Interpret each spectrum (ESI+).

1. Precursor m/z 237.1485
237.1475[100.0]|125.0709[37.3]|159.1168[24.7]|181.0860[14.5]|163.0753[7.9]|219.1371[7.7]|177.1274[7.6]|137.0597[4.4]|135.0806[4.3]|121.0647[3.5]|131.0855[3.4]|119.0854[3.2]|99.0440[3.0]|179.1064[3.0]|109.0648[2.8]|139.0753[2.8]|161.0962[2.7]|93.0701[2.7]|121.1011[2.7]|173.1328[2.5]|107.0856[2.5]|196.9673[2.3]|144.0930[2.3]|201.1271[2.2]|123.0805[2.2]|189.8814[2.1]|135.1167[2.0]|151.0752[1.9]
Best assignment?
C14H21O3+; most likely C14H20O3 as [M+H]+. No structure assigned. Observed at 5.8 min.
Peak assignments: 237.1475 C14H21O3+ (precursor); 219.1371 C14H19O2+ (H2O lost); 201.1271 C14H17O+ (2 H2O lost); 181.0860 C10H13O3+ (C4H8 lost); 179.1064 C11H15O2+ (C3H6O lost); 177.1274 C12H17O+ (C2H4O2 lost); 173.1328 C13H17+ (CH2O2 + H2O lost); 163.0753 C10H11O2+ (C4H10O lost); 161.0962 C11H13O+ (C3H8O2 lost); 159.1168 C12H15+ (C2H6O3 lost); 151.0752 C9H11O2+ (C5H10O lost); 139.0753 C8H11O2+ (C6H10O lost); 137.0597 C8H9O2+; 135.1167 C10H15+; 135.0806 C9H11O+; 131.0855 C10H11+; 123.0805 C8H11O+; 121.1011 C9H13+; 121.0647 C8H9O+; 119.0854 C9H11+; 109.0648 C7H9O+; 107.0856 C8H11+; 99.0440 C5H7O2+; 93.0701 C7H9+

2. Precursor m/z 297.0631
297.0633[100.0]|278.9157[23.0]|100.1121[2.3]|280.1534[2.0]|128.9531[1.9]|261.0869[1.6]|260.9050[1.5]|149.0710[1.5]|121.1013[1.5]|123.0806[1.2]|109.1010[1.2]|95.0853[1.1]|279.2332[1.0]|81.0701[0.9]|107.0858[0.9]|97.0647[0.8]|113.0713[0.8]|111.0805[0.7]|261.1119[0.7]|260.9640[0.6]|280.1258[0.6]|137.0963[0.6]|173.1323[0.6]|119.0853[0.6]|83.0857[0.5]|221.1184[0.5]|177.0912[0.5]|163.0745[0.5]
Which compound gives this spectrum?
Likely inorganic or metal-containing ion. A better scan would help confirm this. Observed at 5.4 min.

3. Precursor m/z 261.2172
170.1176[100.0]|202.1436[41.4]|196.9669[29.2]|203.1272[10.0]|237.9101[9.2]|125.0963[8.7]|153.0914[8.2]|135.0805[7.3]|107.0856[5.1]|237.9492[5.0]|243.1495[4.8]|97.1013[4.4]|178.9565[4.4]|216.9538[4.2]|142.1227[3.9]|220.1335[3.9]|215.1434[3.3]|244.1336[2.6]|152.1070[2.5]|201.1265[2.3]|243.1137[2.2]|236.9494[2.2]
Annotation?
Neutral losses: C3H9N to 202.1436. Small ions: 125.0963 C8H13O+. No formula scored well. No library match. Observed at 5.3 min.

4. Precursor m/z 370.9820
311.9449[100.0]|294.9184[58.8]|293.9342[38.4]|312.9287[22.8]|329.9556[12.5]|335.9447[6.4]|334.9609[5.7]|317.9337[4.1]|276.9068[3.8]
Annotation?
Likely inorganic or metal-containing ion. Observed at 6.1 min.

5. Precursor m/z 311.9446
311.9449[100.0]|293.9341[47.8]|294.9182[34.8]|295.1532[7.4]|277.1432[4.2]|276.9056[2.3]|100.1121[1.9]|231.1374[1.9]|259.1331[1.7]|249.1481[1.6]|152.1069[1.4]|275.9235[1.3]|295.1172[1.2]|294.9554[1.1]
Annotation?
Neutral losses: NH3 to 294.9182, H2O to 293.9341. No formula scored well. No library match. Observed at 5.6 min.

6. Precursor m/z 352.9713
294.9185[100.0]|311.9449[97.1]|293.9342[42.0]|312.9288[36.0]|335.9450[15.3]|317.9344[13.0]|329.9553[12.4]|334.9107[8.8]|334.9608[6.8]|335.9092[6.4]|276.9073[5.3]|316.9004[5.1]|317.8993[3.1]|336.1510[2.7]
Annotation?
Likely inorganic or metal-containing ion. Observed at 6.5 min.

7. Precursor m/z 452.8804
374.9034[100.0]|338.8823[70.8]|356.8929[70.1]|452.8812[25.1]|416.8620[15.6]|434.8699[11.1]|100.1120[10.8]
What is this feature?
Likely inorganic or metal-containing ion. Observed at 5.7 min.

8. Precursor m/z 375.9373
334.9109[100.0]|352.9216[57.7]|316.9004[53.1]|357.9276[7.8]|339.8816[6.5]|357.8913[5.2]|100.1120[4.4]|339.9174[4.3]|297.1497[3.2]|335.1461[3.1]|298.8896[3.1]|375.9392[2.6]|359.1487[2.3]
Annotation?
Likely inorganic or metal-containing ion. Observed at 5.7 min.

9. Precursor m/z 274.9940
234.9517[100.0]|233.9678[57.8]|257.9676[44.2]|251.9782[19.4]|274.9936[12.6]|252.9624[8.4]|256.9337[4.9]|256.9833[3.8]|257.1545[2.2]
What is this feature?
Likely inorganic or metal-containing ion. Observed at 5.9 min.

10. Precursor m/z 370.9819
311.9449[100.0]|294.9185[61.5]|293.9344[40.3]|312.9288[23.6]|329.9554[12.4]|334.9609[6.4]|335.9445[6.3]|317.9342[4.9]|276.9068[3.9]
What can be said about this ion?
Likely inorganic or metal-containing ion. Observed at 6.6 min.

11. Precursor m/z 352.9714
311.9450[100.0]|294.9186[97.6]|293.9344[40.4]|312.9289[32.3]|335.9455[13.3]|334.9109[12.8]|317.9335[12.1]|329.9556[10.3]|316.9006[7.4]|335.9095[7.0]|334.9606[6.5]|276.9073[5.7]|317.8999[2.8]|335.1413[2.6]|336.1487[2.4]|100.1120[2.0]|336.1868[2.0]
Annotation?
Likely inorganic or metal-containing ion. Observed at 5.8 min.

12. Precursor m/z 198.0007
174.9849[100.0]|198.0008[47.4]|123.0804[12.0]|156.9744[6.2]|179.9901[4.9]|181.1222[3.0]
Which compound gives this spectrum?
Likely metal adduct ion. Observed at 6.3 min.

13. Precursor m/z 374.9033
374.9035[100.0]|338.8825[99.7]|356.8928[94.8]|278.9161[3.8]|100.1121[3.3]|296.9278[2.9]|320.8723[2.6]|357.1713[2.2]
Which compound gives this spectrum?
Likely inorganic or metal-containing ion. Observed at 6.3 min.

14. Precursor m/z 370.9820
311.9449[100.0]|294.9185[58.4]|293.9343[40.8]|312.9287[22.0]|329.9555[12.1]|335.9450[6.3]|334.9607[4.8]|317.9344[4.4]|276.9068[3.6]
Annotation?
Likely inorganic or metal-containing ion. Observed at 5.7 min.

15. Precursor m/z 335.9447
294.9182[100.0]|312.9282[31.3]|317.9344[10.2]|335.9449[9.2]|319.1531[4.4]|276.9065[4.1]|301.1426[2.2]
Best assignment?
Likely inorganic or metal-containing ion. Observed at 5.6 min.

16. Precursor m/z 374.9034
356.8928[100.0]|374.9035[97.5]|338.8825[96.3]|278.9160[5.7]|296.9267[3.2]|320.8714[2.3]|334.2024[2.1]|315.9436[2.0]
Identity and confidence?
Likely inorganic or metal-containing ion. Observed at 5.3 min.

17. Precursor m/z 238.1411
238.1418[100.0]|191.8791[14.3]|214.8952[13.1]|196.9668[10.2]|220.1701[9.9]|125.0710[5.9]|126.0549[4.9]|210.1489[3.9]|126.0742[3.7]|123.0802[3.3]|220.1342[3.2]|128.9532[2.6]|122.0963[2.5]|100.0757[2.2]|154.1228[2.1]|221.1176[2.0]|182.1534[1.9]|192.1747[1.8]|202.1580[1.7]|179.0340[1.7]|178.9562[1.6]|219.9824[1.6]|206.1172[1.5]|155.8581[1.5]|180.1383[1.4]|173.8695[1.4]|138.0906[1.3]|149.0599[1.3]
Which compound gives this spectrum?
Ion formula probably C11H21NNaO3+. Another ion of the same compound would help confirm this. Observed at 6.2 min.

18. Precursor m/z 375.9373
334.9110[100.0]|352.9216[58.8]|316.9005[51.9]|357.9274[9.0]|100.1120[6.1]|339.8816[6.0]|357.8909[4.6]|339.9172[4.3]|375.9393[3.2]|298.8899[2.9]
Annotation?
Likely inorganic or metal-containing ion. Observed at 6.3 min.

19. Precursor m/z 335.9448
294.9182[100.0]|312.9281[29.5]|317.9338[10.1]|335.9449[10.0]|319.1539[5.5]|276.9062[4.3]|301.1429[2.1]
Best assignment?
Likely inorganic or metal-containing ion. Observed at 6.0 min.

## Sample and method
Source given for the study: environmental samples
Mass spectrometer: Q Exactive
Run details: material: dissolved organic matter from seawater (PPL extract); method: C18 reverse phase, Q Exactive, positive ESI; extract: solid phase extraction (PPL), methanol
Project: Lab ETNP 2017 and 2018
